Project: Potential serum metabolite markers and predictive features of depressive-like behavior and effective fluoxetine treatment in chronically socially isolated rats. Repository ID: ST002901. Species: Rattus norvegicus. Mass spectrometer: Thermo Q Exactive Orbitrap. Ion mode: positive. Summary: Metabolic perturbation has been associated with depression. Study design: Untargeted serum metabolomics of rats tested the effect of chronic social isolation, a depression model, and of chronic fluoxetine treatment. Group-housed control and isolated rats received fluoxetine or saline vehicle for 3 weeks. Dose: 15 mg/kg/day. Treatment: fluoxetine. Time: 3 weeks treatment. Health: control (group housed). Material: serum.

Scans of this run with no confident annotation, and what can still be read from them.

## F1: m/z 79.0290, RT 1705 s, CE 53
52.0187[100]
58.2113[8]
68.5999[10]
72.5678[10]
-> Neutral losses: HCN to 52.0187. Ion C4H3N2+, likely [M+H]+ of C4H2N2; structure open. This scan alone may not settle the call. Confidence 0.80.

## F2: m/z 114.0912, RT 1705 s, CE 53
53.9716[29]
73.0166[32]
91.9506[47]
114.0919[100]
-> Composition C6H12NO+; not identified further. The spectrum may be mixed.

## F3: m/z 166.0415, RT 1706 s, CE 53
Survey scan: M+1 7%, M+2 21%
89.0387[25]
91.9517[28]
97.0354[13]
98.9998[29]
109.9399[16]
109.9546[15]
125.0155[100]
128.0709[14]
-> Composition C9H9ClN+; not identified further. Likely class: Benzene and substituted derivatives. This scan alone may not settle the call. Confidence 0.97.

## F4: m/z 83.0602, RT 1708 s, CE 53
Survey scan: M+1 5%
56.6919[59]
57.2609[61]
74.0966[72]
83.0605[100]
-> Composition C4H7N2+; not identified further. This scan alone may not settle the call. Much of the strong signal is not assigned to this ion.

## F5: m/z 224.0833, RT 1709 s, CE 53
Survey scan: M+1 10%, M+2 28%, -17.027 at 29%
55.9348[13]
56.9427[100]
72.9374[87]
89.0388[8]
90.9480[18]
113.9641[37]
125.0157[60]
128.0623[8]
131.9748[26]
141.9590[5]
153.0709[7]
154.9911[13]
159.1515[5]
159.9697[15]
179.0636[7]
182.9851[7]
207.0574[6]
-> Formula: undetermined. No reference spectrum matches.

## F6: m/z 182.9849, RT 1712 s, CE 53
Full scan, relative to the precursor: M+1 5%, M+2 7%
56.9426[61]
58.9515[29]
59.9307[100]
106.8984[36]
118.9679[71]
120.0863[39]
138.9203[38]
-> Likely inorganic or metal-containing ion. This scan alone may not settle the call. Confidence 0.78.

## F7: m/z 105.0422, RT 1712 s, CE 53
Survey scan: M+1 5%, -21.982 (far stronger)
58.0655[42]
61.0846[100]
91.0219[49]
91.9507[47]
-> Tentative composition C4H6N2Na+. Another ion of the same compound would help confirm this. Much of the strong signal is not assigned to this ion.

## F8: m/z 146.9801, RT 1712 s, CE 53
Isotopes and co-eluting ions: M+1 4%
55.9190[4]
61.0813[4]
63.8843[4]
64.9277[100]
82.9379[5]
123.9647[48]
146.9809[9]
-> Likely inorganic or metal-containing ion. Confidence 0.80.

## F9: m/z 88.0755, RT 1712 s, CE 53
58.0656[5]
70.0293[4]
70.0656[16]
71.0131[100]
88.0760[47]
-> Ion C4H10NO+, likely [M+H]+ of C4H9NO; structure open. Much of the strong signal is not assigned to this ion. The spectrum may be mixed.

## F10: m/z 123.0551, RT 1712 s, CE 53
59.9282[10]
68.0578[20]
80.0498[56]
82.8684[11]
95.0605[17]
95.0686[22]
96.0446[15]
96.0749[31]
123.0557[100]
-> Neutral losses: CO to 95.0605, HNCO to 80.0498. [M+H]+ of C6H6N2O: Nicotinamide, NC(=O)c1cccnc1. The spectrum may be mixed.

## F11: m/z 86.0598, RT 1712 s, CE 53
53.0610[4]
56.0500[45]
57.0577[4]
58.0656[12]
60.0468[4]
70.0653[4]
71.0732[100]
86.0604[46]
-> Neutral losses: CH2O to 56.0500. Ion C4H8NO+, likely [M+H]+ of C4H7NO; structure open. The spectrum may be mixed.

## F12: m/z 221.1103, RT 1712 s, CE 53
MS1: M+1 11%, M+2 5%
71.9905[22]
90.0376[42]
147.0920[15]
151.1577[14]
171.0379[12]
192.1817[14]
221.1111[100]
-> [M+H]+ of C12H16N2S; best candidate, uncertain: Xylazine, Cc1cccc(C)c1NC1=NCCCS1. Likely class: Benzene and substituted derivatives. Confidence 0.64.
Chance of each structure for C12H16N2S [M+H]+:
Xylazine, Cc1cccc(C)c1NC1=NCCCS1 0.64
not listed 0.36

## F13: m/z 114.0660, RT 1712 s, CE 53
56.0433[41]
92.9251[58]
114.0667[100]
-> Tentative composition C4H8N3O+. This scan alone may not settle the call. The spectrum may be mixed.

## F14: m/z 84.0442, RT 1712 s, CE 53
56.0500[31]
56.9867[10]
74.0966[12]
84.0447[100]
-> Neutral losses: CO to 56.0500. Tentative composition C4H6NO+. Confidence 0.63. The spectrum may be mixed.

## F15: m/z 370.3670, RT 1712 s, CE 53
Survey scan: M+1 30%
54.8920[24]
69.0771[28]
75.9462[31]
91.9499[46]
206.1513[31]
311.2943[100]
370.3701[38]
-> Neutral losses: C3H9N to 311.2943. Tentative composition C23H48NO2+. Much of the strong signal is not assigned to this ion.

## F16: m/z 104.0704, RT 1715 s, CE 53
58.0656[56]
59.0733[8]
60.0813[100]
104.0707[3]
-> Neutral losses: CO2 to 60.0813, CH2O2 to 58.0656. Ion C4H10NO2+, likely [M+H]+ of C4H9NO2; structure open. Confidence 0.74. The spectrum may be mixed.

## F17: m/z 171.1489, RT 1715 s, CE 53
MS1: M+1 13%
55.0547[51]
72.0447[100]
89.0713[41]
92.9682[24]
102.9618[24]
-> Ion C9H19N2O+, likely [M+H]+ of C9H18N2O; structure open. Likely class: Organic carbonic acids and derivatives. Confidence 0.87.
Chance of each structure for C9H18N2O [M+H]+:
3-Cyclohexyl-1,1-dimethylurea, CN(C)C(=O)NC1CCCCC1 0.28
1-Cyclohexyl-3-ethylurea, CCNC(=O)NC1CCCCC1 0.07
not listed 0.65

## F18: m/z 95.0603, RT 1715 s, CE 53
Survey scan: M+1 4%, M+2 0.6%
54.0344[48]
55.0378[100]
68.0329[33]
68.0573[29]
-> Composition C5H7N2+; not identified further. Much of the strong signal is not assigned to this ion.

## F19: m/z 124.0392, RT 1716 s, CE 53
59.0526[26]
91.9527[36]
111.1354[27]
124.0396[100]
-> Tentative composition C6H6NO2+. The spectrum may be mixed.

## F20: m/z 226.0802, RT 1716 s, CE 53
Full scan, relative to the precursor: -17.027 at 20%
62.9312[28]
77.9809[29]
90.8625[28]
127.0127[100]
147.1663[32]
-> Tentative composition C12H15ClNO+. What was isolated is the M+2 isotope of that ion.

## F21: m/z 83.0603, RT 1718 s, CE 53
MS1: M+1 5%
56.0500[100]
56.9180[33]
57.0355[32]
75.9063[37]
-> Neutral losses: HCN to 56.0500. Ion C4H7N2+, likely [M+H]+ of C4H6N2; structure open. Much of the strong signal is not assigned to this ion.

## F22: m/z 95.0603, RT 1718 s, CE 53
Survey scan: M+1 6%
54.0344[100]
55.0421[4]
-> Composition C5H7N2+; not identified further. Confidence 0.95.

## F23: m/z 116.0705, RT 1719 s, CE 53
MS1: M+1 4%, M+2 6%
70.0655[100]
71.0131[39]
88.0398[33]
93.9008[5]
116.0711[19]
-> Neutral losses: C2H4 to 88.0398, C2H7N to 71.0131, CH2O2 to 70.0655. [M+H]+ of C5H9NO2; best candidate, uncertain: Proline, O=C(O)C1CCCN1. Likely class: Carboxylic acids and derivatives. Confidence 0.59.
Chance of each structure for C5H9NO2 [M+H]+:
Proline, O=C(O)C1CCCN1 0.59
not listed 0.41

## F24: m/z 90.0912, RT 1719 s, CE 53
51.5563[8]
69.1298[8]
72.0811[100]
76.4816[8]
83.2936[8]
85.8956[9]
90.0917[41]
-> Neutral losses: H2O to 72.0811. [M+H]+ of C4H11NO, probably Dimethylethanolamine, CN(C)CCO. Likely class: Organonitrogen compounds. This scan alone may not settle the call. Confidence 0.72. The spectrum may be mixed.
Chance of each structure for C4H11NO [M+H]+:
Dimethylethanolamine, CN(C)CCO 0.72
not listed 0.28

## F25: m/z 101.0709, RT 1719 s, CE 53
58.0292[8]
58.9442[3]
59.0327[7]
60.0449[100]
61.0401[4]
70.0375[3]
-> Ranked ion formulas (unconfirmed): C4H9N2O+, score 0.64. Top candidate: [M+H]+ of C4H8N2O. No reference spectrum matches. The spectrum may be mixed.
